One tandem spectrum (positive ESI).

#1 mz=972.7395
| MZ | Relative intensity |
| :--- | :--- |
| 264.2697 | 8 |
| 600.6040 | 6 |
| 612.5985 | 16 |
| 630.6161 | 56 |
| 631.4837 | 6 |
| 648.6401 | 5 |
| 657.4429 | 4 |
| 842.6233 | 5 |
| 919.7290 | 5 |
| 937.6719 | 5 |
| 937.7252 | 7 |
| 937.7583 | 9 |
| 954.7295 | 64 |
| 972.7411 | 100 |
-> Best ion formula, uncertain: C56H103NNaO10+. This ion alone may not settle the call. tR 457 s.

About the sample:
Run type: pooled QC
Method: positive ion mode
Study: Metabolomics Workbench ST000675 - GNPS - Effects of rosiglitazone treatment on lipid composition
Keywords: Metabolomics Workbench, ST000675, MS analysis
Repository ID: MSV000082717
